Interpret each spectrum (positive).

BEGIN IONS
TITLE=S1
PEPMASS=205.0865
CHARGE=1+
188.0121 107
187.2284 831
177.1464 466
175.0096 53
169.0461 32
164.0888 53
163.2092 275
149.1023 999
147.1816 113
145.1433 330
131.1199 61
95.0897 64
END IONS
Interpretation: Tentative composition C12H13O3+. A better scan would help confirm this. Much of the strong signal is not assigned to this ion. It comes off at 12.4 min.

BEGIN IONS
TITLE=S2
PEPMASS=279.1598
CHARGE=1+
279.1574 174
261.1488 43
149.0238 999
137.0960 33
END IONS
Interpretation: Tentatively Dibutyl phthalate, CCCCOC(=O)c1ccccc1C(=O)OCCCC or a related isomer (C16H22O4, [M+H]+). Class: Benzene and substituted derivatives. (p = 0.51). It comes off at 12.4 min.
Chance of each structure for C16H22O4 [M+H]+: Dibutyl phthalate, CCCCOC(=O)c1ccccc1C(=O)OCCCC (0.51) | Diisobutyl phthalate, CC(C)COC(=O)c1ccccc1C(=O)OCC(C)C (0.07) | MEHP, CCCCC(CC)COC(=O)c1ccccc1C(=O)O (0.05) | other (0.37)
Annotated peaks: m/z 279.1574 C16H23O4+ (precursor) | m/z 261.1488 C16H21O3+ (loss of H2O) | m/z 149.0238 C8H5O3+

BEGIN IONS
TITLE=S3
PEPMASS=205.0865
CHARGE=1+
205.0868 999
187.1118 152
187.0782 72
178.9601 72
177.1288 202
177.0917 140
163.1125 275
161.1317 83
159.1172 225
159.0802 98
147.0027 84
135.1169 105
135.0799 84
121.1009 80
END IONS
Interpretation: Tentative composition C12H13O3+. A better scan would help confirm this. It comes off at 12.5 min.

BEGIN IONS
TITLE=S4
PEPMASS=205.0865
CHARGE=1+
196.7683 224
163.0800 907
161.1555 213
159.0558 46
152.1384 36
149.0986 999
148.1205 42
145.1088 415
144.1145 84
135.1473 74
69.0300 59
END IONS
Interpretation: Tentative composition C12H13O3+. A better scan would help confirm this. Much of the strong signal is not assigned to this ion. It comes off at 12.5 min.

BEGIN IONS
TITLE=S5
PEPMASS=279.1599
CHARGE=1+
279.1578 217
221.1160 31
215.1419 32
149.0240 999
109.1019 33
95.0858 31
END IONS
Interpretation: Tentatively Dibutyl phthalate, CCCCOC(=O)c1ccccc1C(=O)OCCCC or a related isomer (C16H22O4, [M+H]+). Class: Benzene and substituted derivatives. (p = 0.51). It comes off at 12.6 min.
Chance of each structure for C16H22O4 [M+H]+: Dibutyl phthalate, CCCCOC(=O)c1ccccc1C(=O)OCCCC (0.51) | Diisobutyl phthalate, CC(C)COC(=O)c1ccccc1C(=O)OCC(C)C (0.07) | MEHP, CCCCC(CC)COC(=O)c1ccccc1C(=O)O (0.05) | other (0.37)
Annotated peaks: m/z 279.1578 C16H23O4+ (precursor) | m/z 149.0240 C8H5O3+

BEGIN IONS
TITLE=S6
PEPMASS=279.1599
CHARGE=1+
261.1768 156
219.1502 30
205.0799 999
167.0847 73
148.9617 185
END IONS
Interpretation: Tentative composition C16H23O4+. A better scan would help confirm this. Much of the strong signal is not assigned to this ion. It comes off at 12.6 min.

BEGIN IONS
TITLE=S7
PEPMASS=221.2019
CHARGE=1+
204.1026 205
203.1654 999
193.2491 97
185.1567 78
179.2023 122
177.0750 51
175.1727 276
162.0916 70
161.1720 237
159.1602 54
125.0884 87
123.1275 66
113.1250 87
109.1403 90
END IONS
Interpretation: Tentative composition C14H25N2+. A better scan would help confirm this. It comes off at 12.7 min.

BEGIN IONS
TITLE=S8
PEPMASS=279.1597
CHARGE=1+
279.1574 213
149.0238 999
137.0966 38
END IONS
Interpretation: Tentatively Dibutyl phthalate, CCCCOC(=O)c1ccccc1C(=O)OCCCC or a related isomer (C16H22O4, [M+H]+). Class: Benzene and substituted derivatives. (p = 0.51). It comes off at 12.7 min.
Chance of each structure for C16H22O4 [M+H]+: Dibutyl phthalate, CCCCOC(=O)c1ccccc1C(=O)OCCCC (0.51) | Diisobutyl phthalate, CC(C)COC(=O)c1ccccc1C(=O)OCC(C)C (0.07) | MEHP, CCCCC(CC)COC(=O)c1ccccc1C(=O)O (0.05) | other (0.37)
Annotated peaks: m/z 279.1574 C16H23O4+ (precursor) | m/z 149.0238 C8H5O3+

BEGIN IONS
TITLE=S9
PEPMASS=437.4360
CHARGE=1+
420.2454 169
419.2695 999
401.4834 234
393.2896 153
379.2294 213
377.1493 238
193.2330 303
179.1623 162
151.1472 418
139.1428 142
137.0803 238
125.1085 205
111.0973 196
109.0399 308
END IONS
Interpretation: Ion formula C29H57O2+; adduct and structure open. A better scan would help confirm this. Much of the strong signal is not assigned to this ion. It comes off at 12.8 min.

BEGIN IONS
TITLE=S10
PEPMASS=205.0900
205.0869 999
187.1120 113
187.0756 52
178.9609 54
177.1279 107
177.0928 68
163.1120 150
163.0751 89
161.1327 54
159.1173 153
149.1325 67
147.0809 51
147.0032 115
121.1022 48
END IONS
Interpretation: No confident formula. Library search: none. It comes off at 12.9 min.

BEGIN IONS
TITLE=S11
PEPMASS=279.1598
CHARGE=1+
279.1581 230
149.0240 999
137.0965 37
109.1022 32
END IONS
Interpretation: Tentatively Dibutyl phthalate, CCCCOC(=O)c1ccccc1C(=O)OCCCC or a related isomer (C16H22O4, [M+H]+). Class: Benzene and substituted derivatives. (p = 0.51). It comes off at 12.9 min.
Chance of each structure for C16H22O4 [M+H]+: Dibutyl phthalate, CCCCOC(=O)c1ccccc1C(=O)OCCCC (0.51) | Diisobutyl phthalate, CC(C)COC(=O)c1ccccc1C(=O)OCC(C)C (0.07) | MEHP, CCCCC(CC)COC(=O)c1ccccc1C(=O)O (0.05) | other (0.37)
Annotated peaks: m/z 279.1581 C16H23O4+ (precursor) | m/z 149.0240 C8H5O3+

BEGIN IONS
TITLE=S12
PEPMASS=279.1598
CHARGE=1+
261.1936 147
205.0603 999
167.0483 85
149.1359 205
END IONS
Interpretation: Ion formula C16H23O4+; adduct and structure open. A better scan would help confirm this. Much of the strong signal is not assigned to this ion. It comes off at 12.9 min.

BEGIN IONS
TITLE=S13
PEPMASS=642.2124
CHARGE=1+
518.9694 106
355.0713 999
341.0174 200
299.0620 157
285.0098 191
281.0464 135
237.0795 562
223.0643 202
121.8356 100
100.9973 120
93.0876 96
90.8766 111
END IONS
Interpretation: Likely siloxane background ion. (p = 0.95). It comes off at 12.9 min.

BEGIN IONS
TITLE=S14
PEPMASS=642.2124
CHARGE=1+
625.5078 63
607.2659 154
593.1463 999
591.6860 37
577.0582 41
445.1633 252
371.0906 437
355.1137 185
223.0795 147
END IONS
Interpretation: Likely siloxane background ion. A better scan would help confirm this. (p = 0.93). It comes off at 13.0 min.

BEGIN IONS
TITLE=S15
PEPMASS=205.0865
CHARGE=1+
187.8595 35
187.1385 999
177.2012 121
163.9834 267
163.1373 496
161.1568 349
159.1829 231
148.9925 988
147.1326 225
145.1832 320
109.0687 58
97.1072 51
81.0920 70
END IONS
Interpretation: Tentative composition C12H13O3+. A better scan would help confirm this. Much of the strong signal is not assigned to this ion. It comes off at 13.1 min.

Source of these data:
Organism: Homo sapiens
MS platform: LTQ Velos ETD
Run details: clinical group: reference population (no known metabolic disease); material: cerebrospinal fluid; method: lipidomics LC-MS/MS positive mode
Title: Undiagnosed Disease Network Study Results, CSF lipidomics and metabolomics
